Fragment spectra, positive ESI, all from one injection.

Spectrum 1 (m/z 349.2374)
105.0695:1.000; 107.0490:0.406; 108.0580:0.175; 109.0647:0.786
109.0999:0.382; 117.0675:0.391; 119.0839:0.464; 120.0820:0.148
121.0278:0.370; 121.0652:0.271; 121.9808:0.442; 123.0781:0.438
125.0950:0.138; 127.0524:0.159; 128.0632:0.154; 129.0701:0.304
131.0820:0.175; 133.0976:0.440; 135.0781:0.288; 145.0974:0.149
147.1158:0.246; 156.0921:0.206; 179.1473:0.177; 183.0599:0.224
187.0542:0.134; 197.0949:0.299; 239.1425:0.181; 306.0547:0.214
Small ions: 147.1158 C11H15+, 129.0701 C10H9+, 121.0652 C8H9O+, 109.0999 C8H13+, 109.0647 C7H9O+, 107.0490 C7H7O+, 105.0695 C8H9+. Elutes at 10.2 min.

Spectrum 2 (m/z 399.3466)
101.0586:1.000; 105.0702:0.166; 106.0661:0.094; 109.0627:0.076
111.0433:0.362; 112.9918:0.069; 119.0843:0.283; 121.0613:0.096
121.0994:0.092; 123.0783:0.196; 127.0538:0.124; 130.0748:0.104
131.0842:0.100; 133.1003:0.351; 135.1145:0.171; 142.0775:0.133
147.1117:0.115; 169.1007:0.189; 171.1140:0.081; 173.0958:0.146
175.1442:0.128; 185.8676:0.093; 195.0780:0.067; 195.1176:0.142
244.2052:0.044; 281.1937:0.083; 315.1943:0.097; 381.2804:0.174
Ion formula probably C24H47O4+. Class: Fatty Acyls. Confidence 0.62. Elutes at 10.2 min.
Assigned peaks: 101.0586 C5H9O2+; 105.0702 C8H9+; 111.0433 C6H7O2+; 119.0843 C9H11+; 131.0842 C10H11+

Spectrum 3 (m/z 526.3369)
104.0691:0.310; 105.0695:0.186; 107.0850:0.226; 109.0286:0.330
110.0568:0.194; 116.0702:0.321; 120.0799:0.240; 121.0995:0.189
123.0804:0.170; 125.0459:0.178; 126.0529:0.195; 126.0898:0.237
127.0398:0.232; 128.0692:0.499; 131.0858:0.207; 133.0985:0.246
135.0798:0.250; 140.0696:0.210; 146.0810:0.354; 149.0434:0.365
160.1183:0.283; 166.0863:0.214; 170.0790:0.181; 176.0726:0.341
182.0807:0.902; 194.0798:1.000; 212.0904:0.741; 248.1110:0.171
Ion formula probably C28H48NO8+. Confidence 0.60. Elutes at 10.3 min.
Assigned peaks: 105.0695 C8H9+; 107.0850 C8H11+; 109.0286 C6H5O2+; 116.0702 C5H10NO2+; 120.0799 C8H10N+; 123.0804 C8H11O+; 125.0459 C6H7NO2+•; 128.0692 C6H10NO2+; 131.0858 C10H11+; 135.0798 C9H11O+; 140.0696 C7H10NO2+; 146.0810 C6H12NO3+; 149.0434 C5H9O5+; 166.0863 C9H12NO2+; 182.0807 C9H12NO3+; 194.0798 C10H12NO3+; 212.0904 C10H14NO4+; 248.1110 C10H18NO6+

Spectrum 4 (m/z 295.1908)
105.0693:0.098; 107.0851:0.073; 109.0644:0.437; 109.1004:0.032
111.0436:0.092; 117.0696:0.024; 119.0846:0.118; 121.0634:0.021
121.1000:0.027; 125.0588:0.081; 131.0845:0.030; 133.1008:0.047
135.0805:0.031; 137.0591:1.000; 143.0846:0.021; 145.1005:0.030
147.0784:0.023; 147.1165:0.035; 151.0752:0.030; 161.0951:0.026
Ion C17H27O4+, likely [M+H]+ of C17H26O4; structure open. Confidence 0.83. Elutes at 10.4 min.
Assigned peaks: 105.0693 C8H9+; 107.0851 C8H11+; 109.0644 C7H9O+; 111.0436 C6H7O2+; 119.0846 C9H11+; 125.0588 C7H9O2+; 137.0591 C8H9O2+

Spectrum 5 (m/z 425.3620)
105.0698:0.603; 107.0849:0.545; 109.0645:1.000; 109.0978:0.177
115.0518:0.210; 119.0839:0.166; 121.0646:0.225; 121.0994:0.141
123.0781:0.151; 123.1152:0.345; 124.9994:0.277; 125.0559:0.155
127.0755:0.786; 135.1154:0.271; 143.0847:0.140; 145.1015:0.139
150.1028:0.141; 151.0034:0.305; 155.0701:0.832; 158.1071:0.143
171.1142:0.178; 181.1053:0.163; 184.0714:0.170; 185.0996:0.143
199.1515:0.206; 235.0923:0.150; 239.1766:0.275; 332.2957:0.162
Ion formula probably C26H49O4+. Confidence 0.69. Elutes at 10.4 min.
Possible structures for C26H48O4 [M+H]+ (probability): DINCH, CC(C)CCCCCCOC(=O)C1CCCCC1C(=O)OCCCCCCC(C)C, p=0.25; dinonyl cyclohexane-1,2-dicarboxylate, CCCCCCCCCOC(=O)C1CCCCC1C(=O)OCCCCCCCCC, p=0.07; something else, p=0.68
Assigned peaks: 105.0698 C8H9+; 107.0849 C8H11+; 109.0645 C7H9O+; 121.0646 C8H9O+; 127.0755 C7H11O2+; 135.1154 C10H15+; 143.0847 C11H11+; 145.1015 C11H13+; 150.1028 C10H14O+•; 155.0701 C8H11O3+

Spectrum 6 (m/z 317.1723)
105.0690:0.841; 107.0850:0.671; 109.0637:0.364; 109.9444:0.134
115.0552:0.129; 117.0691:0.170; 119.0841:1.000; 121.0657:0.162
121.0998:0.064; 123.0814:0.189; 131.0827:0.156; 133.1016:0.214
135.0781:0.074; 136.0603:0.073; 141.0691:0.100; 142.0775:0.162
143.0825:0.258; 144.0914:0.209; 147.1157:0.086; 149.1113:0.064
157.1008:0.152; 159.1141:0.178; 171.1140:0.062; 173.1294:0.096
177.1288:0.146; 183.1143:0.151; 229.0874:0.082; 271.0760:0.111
Ion C17H26NaO4+, likely [M+Na]+ of C17H26O4; structure open. Confidence 0.76. Elutes at 10.4 min.
Assigned peaks: 105.0690 C8H9+; 107.0850 C8H11+; 109.0637 C7H9O+; 117.0691 C9H9+; 119.0841 C9H11+; 135.0781 C7H12NaO+; 141.0691 C11H9+; 142.0775 C11H10+•; 147.1157 C11H15+; 157.1008 C12H13+

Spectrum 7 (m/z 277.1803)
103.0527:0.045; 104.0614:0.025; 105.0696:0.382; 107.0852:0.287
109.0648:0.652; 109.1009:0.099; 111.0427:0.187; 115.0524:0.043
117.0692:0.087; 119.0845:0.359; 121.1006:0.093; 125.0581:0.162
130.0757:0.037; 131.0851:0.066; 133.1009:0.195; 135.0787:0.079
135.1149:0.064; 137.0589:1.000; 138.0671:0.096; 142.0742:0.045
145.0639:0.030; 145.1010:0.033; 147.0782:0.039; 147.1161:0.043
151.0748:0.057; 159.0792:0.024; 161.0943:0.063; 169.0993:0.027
Ion C17H25O3+, likely [M+H]+ of C17H24O3; structure open. Confidence 0.85. Elutes at 10.5 min.
Assigned peaks: 105.0696 C8H9+; 107.0852 C8H11+; 109.0648 C7H9O+; 109.1009 C8H13+; 111.0427 C6H7O2+; 117.0692 C9H9+; 119.0845 C9H11+; 131.0851 C10H11+; 137.0589 C8H9O2+; 147.1161 C11H15+; 151.0748 C9H11O2+

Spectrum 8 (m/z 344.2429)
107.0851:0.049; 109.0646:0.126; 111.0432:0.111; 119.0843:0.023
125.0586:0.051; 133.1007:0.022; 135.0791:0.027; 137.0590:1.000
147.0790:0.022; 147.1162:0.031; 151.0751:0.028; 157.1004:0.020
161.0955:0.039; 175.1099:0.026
Ion formula probably C18H34NO5+. Confidence 0.64. Elutes at 10.5 min.
Assigned peaks: 107.0851 C8H11+; 109.0646 C7H9O+; 111.0432 C6H7O2+; 125.0586 C7H9O2+; 137.0590 C8H9O2+

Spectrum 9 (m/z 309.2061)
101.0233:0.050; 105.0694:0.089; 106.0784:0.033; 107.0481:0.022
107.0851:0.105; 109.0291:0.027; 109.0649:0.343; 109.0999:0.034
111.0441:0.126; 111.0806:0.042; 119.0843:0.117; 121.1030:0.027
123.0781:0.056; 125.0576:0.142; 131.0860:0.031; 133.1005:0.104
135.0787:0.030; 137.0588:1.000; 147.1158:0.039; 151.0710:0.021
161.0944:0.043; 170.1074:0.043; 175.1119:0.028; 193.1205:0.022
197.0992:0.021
Ion C18H29O4+, likely [M+H]+ of C18H28O4; structure open. Confidence 0.86. Elutes at 10.5 min.
Assigned peaks: 101.0233 C4H5O3+; 105.0694 C8H9+; 107.0851 C8H11+; 109.0649 C7H9O+; 111.0441 C6H7O2+; 111.0806 C7H11O+; 119.0843 C9H11+; 137.0588 C8H9O2+

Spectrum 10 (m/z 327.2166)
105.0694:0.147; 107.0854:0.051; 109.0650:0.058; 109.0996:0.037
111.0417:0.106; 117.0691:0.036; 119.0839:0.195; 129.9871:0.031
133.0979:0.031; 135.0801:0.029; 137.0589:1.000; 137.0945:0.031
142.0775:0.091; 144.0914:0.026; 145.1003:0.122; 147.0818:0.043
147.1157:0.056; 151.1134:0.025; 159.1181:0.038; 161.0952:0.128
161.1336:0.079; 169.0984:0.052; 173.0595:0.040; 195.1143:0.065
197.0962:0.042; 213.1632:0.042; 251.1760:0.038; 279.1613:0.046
Ion formula probably C18H31O5+. Confidence 0.82. Elutes at 10.5 min.
Possible structures for C18H30O5 [M+H]+ (probability): CC1C(O)C=C2CCCCC2C1CCC(O)CC(O)CC(=O)O, p=0.20; Graphostromol B, CC(=O)OCC(C)(C)C(=O)CC(O)C=CC=CC(C)(C)C(C)O, p=0.04; CCC=C(C)C=CCCCC1(OC)CC(C)C(CC(=O)O)OO1, p=0.03; 11-(4-hydroxy-3-methoxyphenyl)undecane-1,7,9-triol, COc1cc(CCC(O)CC(O)CCCCCCO)ccc1O, p=0.03; something else, p=0.70
Assigned peaks: 105.0694 C8H9+; 107.0854 C8H11+; 109.0650 C7H9O+; 137.0589 C8H9O2+; 145.1003 C11H13+; 147.1157 C11H15+; 161.0952 C11H13O+; 173.0595 C11H9O2+; 213.1632 C16H21+

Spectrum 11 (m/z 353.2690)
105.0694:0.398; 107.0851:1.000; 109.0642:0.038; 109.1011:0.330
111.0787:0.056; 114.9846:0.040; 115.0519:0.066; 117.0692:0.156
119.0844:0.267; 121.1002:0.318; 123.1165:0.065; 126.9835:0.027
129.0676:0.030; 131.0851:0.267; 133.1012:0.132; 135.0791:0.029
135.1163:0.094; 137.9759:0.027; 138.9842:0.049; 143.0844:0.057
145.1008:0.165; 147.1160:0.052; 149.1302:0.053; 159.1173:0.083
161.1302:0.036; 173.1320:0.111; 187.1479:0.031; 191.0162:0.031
Probably MG 18:3, C21H36O4, as [M+H]+. Confidence 0.71. Elutes at 10.6 min.
Assigned peaks: 105.0694 C8H9+; 107.0851 C8H11+; 109.1011 C8H13+; 117.0692 C9H9+; 119.0844 C9H11+; 123.1165 C9H15+; 131.0851 C10H11+; 135.1163 C10H15+; 143.0844 C11H11+; 145.1008 C11H13+; 147.1160 C11H15+; 173.1320 C13H17+

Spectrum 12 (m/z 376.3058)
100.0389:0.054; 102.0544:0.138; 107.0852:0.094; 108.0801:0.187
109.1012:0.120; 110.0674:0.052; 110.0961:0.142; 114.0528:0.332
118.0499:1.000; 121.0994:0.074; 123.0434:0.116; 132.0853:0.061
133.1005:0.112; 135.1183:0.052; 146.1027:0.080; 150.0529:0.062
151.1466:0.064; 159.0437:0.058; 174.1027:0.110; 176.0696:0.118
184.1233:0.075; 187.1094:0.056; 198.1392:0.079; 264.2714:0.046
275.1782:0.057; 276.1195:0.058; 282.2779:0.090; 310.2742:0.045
Small ions: 118.0499 C4H8NO3+, 110.0961 C7H12N+, 109.1012 C8H13+, 108.0801 C7H10N+, 107.0852 C8H11+, 102.0544 C4H8NO2+, 100.0389 C4H6NO2+. Elutes at 10.6 min.

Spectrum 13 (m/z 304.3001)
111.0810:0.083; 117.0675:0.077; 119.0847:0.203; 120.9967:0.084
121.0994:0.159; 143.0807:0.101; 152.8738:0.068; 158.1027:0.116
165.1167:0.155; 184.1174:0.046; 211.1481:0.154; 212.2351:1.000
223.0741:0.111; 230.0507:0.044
Composition C21H38N+; not identified further. Some main peaks are unassigned, so the spectrum may be mixed. Elutes at 10.7 min.

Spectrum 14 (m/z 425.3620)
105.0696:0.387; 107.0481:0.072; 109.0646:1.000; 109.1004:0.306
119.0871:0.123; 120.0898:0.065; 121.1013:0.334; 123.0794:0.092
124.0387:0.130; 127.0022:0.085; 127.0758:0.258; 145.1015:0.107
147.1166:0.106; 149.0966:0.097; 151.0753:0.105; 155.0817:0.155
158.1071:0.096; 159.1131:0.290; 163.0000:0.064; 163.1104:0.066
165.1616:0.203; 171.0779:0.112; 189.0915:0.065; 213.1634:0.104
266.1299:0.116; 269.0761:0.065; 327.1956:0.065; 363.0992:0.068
Formula candidates: C26H49O4+ (60% of fragment height). The first would be C26H48O4 as [M+H]+. Assuming C26H49O4+: main product ions: 213.1634 C16H21+, 163.1104 C11H15O+, 151.0753 C9H11O2+, 147.1166 C11H15+, 145.1015 C11H13+, 127.0758 C7H11O2+, 123.0794 C8H11O+, 109.1004 C8H13+, 109.0646 C7H9O+, 107.0481 C7H7O+, 105.0696 C8H9+. Elutes at 10.8 min.

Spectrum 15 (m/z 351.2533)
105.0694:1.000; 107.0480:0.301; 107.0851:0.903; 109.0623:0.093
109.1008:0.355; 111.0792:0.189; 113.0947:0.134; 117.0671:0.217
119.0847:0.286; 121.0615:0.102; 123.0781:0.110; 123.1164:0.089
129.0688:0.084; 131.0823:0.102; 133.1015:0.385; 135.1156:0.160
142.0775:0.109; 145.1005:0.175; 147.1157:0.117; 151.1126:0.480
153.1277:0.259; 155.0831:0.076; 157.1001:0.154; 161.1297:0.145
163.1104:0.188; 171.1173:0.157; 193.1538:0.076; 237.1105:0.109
Ion C21H35O4+, likely [M+H]+ of C21H34O4; structure open. Confidence 0.83. Elutes at 10.8 min.
Assigned peaks: 105.0694 C8H9+; 107.0480 C7H7O+; 107.0851 C8H11+; 109.1008 C8H13+; 111.0792 C7H11O+; 113.0947 C7H13O+; 119.0847 C9H11+; 123.1164 C9H15+; 129.0688 C10H9+; 135.1156 C10H15+; 142.0775 C11H10+•; 145.1005 C11H13+; 147.1157 C11H15+; 153.1277 C10H17O+; 157.1001 C12H13+; 163.1104 C11H15O+; 237.1105 C13H17O4+

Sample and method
Sample origin: Oldenlandia diffusa
Instrument: 6545 Q-TOF LC/MS
Preparation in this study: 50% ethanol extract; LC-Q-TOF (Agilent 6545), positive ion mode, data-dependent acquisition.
Material: herbal medicine (traditional Chinese medicine) extract
Extract: 50% ethanol
Project: TCM BHSSC 50% EtOH extract Positive ion data
Keywords: TCM, 50% EtOH extract
MassIVE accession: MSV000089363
